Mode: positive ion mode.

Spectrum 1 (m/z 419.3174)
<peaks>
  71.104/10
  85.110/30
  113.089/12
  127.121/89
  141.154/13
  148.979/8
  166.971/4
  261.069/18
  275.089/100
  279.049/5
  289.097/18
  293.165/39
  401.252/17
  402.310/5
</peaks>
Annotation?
Best ion formula, uncertain: C26H43O4+. This scan alone may not settle the call. Much of the strong signal is not assigned to this ion. Retention 785 s.

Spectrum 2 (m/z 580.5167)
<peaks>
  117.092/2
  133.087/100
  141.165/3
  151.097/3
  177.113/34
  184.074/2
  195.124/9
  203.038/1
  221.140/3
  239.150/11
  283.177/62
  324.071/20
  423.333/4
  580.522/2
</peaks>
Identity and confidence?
Likely formula C32H66O7 ([M+NH4]+, ion C32H70NO7+). Likely class: Organooxygen compounds. (p = 0.74). Retention 791 s.
Fragment ions: 195.124: C8H19O5+ | 239.150: C10H23O6+ | 283.177: C12H27O7+ | 580.522: C32H70NO7+ (precursor)
Chance of each structure for C32H66O7 [M+NH4]+: CCCCCCCCCCOCCOCCOCCOCCOCCOCCOCCCCCCCCCC 0.28 | CCCCCCCCCCCCCCCCCCCCOCCOCCOCCOCCOCCOCCO (in silico) 0.06 | other 0.66

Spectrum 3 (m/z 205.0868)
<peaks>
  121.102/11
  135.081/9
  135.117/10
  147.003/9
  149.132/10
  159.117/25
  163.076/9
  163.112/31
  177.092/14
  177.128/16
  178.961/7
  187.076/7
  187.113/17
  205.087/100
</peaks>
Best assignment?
Best ion formula, uncertain: C12H13O3+. This scan alone may not settle the call. Retention 792 s.

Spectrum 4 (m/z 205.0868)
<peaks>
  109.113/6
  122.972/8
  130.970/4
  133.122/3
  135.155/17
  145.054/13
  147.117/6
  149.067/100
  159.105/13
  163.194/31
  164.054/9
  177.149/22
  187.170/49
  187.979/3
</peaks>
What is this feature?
Best ion formula, uncertain: C12H13O3+. This scan alone may not settle the call. Much of the strong signal is not assigned to this ion. Retention 793 s.

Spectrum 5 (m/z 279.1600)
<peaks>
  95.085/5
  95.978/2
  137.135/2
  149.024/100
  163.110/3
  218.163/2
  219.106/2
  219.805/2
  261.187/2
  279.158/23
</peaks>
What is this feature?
Tentatively Dibutyl phthalate, CCCCOC(=O)c1ccccc1C(=O)OCCCC or a related isomer (C16H22O4, [M+H]+). Likely class: Benzene and substituted derivatives. (p = 0.51). Retention 794 s.
Fragment ions: 95.085: C7H11+ | 149.024: C8H5O3+ | 279.158: C16H23O4+ (precursor)
Chance of each structure for C16H22O4 [M+H]+: Dibutyl phthalate, CCCCOC(=O)c1ccccc1C(=O)OCCCC 0.51 | Diisobutyl phthalate, CC(C)COC(=O)c1ccccc1C(=O)OCC(C)C 0.07 | MEHP, CCCCC(CC)COC(=O)c1ccccc1C(=O)O 0.05 | other 0.37

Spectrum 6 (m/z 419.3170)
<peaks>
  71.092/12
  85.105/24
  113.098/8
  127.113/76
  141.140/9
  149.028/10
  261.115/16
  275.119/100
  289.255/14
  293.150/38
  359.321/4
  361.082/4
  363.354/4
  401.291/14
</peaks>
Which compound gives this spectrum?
Best ion formula, uncertain: C26H43O4+. Much of the strong signal is not assigned to this ion. Retention 797 s.

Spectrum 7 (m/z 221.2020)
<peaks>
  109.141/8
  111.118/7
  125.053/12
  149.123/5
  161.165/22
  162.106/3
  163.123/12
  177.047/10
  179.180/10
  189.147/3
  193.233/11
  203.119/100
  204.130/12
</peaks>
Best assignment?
Fragments with one fitting formula: 111.118 C8H15+. Formula: undetermined. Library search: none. Retention 798 s.

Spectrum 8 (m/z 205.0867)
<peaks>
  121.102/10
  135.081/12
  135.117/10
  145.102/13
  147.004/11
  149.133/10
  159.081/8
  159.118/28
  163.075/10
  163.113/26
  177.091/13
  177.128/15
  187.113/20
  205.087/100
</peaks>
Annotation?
Best ion formula, uncertain: C12H13O3+. This scan alone may not settle the call. Retention 803 s.

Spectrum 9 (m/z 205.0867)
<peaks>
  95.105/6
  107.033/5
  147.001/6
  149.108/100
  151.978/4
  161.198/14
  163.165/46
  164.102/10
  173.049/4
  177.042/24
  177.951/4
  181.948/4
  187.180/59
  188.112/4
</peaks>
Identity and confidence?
Best ion formula, uncertain: C12H13O3+. This scan alone may not settle the call. Much of the strong signal is not assigned to this ion. Retention 804 s.

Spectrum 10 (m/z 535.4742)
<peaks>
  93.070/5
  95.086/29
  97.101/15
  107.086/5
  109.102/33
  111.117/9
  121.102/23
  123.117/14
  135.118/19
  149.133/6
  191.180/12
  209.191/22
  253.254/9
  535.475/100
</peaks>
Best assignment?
Best ion formula, uncertain: C34H63O4+. Retention 805 s.
Fragment ions: 93.070: C7H9+ | 95.086: C7H11+ | 97.101: C7H13+ | 107.086: C8H11+ | 109.102: C8H13+ | 111.117: C8H15+ | 121.102: C9H13+ | 123.117: C9H15+ | 135.118: C10H15+ | 149.133: C11H17+ | 191.180: C14H23+ | 209.191: C14H25O+ | 253.254: C17H33O+ | 535.475: C34H63O4+ (precursor)

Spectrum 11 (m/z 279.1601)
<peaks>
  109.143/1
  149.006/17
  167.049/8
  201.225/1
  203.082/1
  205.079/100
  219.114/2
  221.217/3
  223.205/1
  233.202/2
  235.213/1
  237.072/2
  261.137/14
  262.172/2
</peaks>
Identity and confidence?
Composition C16H23O4+; not identified further. This scan alone may not settle the call. Much of the strong signal is not assigned to this ion. Retention 806 s.

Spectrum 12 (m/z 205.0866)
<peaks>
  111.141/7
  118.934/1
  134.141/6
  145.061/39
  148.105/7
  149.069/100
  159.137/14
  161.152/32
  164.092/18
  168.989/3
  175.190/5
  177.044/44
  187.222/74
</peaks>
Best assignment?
Best ion formula, uncertain: C12H13O3+. This scan alone may not settle the call. Much of the strong signal is not assigned to this ion. Retention 813 s.

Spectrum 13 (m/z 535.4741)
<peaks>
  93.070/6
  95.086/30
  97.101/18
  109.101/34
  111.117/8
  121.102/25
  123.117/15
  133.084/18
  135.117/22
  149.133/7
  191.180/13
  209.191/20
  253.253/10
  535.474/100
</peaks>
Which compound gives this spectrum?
Best ion formula, uncertain: C34H63O4+. Retention 817 s.
Fragment ions: 93.070: C7H9+ | 95.086: C7H11+ | 97.101: C7H13+ | 109.101: C8H13+ | 111.117: C8H15+ | 121.102: C9H13+ | 123.117: C9H15+ | 135.117: C10H15+ | 149.133: C11H17+ | 191.180: C14H23+ | 209.191: C14H25O+ | 253.253: C17H33O+ | 535.474: C34H63O4+ (precursor)

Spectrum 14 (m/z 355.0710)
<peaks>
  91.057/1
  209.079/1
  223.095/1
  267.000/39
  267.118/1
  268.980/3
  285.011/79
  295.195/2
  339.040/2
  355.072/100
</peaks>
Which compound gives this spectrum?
Likely siloxane background ion. (p = 0.95). Retention 818 s.

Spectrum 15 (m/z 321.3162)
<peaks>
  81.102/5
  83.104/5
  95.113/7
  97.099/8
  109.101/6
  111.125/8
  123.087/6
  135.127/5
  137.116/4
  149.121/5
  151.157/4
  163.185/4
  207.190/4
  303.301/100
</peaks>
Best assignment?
Composition C22H41O+; not identified further. This scan alone may not settle the call. Retention 821 s.

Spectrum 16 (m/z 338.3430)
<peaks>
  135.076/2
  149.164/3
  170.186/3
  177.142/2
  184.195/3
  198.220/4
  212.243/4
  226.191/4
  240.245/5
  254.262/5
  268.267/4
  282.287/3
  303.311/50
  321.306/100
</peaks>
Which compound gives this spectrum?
Best ion formula, uncertain: C22H44NO+. This scan alone may not settle the call. Retention 824 s.

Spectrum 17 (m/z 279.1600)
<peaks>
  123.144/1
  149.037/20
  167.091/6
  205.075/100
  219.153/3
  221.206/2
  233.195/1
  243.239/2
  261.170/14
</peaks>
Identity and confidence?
Composition C16H23O4+; not identified further. This scan alone may not settle the call. Much of the strong signal is not assigned to this ion. Retention 825 s.

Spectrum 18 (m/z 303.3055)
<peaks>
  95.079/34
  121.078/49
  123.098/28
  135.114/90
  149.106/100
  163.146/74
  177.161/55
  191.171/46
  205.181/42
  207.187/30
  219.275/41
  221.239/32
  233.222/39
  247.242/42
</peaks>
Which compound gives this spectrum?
Composition C22H39+; not identified further. This scan alone may not settle the call. Retention 826 s.

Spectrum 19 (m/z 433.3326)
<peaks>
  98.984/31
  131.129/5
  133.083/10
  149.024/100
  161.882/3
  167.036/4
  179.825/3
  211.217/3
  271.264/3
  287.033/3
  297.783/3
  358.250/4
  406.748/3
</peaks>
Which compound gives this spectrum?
Best ion formula, uncertain: C27H45O4+. (p = 0.58). Retention 828 s.
Fragment ions: 149.024: C8H5O3+
Chance of each structure for C27H44O4 [M+H]+: 2-O-decyl 1-O-nonyl benzene-1,2-dicarboxylate, CCCCCCCCCCOC(=O)c1ccccc1C(=O)OCCCCCCCCC 0.16 | other 0.84

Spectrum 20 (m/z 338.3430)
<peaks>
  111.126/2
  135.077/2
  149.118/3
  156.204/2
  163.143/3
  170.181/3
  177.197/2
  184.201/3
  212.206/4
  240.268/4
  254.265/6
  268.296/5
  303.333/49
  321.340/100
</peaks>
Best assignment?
Likely formula C22H43NO ([M+H]+, ion C22H44NO+). Likely class: Fatty Acyls. This scan alone may not settle the call. (p = 0.93). Retention 834 s.
Fragment ions: 240.268: C16H34N+ (loss of C6H10O)

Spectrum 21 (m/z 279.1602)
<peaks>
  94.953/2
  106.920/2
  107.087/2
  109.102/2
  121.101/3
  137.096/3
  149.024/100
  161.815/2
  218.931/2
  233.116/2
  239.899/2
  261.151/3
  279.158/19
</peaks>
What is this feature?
Tentatively Dibutyl phthalate, CCCCOC(=O)c1ccccc1C(=O)OCCCC or a related isomer (C16H22O4, [M+H]+). Likely class: Benzene and substituted derivatives. (p = 0.51). Retention 834 s.
Fragment ions: 149.024: C8H5O3+ | 279.158: C16H23O4+ (precursor)
Chance of each structure for C16H22O4 [M+H]+: Dibutyl phthalate, CCCCOC(=O)c1ccccc1C(=O)OCCCC 0.51 | Diisobutyl phthalate, CC(C)COC(=O)c1ccccc1C(=O)OCC(C)C 0.07 | MEHP, CCCCC(CC)COC(=O)c1ccccc1C(=O)O 0.05 | other 0.37

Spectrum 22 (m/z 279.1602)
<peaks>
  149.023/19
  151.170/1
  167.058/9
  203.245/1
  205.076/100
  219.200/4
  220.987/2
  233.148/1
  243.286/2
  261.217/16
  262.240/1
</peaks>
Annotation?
Composition C16H23O4+; not identified further. This scan alone may not settle the call. Much of the strong signal is not assigned to this ion. Retention 835 s.

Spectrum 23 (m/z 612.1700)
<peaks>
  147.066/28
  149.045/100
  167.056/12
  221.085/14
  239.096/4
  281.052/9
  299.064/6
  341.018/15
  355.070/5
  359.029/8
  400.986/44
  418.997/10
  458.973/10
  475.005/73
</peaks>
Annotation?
Likely siloxane background ion. (p = 0.95). Retention 835 s.

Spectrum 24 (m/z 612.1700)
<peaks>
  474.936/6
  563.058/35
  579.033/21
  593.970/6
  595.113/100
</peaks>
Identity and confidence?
Likely siloxane background ion. This scan alone may not settle the call. (p = 0.93). Retention 836 s.

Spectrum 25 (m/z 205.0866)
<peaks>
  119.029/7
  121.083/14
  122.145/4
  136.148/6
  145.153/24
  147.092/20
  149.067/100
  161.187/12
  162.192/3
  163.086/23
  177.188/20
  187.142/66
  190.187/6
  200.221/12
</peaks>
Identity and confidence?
Best ion formula, uncertain: C12H13O3+. This scan alone may not settle the call. Much of the strong signal is not assigned to this ion. Retention 837 s.

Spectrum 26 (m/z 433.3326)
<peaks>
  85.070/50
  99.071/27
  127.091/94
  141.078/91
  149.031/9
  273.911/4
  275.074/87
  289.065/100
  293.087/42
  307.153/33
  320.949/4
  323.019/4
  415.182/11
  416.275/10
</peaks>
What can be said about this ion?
Best ion formula, uncertain: C27H45O4+. This scan alone may not settle the call. Much of the strong signal is not assigned to this ion. Retention 839 s.

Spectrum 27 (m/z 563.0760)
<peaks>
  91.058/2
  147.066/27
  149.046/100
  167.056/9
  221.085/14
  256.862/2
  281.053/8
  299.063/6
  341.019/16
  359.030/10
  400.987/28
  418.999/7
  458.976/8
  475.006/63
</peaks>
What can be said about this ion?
Likely siloxane background ion. (p = 0.95). Retention 840 s.

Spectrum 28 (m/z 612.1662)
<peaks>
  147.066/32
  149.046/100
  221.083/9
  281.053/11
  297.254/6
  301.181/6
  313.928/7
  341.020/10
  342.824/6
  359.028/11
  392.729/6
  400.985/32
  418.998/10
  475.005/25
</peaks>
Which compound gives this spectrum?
Likely siloxane background ion. (p = 0.95). Retention 845 s.

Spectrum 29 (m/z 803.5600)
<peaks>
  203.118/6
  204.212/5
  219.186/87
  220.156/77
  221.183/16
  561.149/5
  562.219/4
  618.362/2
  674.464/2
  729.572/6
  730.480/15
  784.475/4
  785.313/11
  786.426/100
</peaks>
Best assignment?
Best ion formula, uncertain: C48H73N4O6+. What was isolated is the M+2 isotope of that ion. (p = 0.62). Retention 847 s.

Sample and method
Instrument: LTQ Velos ETD
Run type: pooled QC
Method: LC-MS/MS lipidomics, positive mode
Project: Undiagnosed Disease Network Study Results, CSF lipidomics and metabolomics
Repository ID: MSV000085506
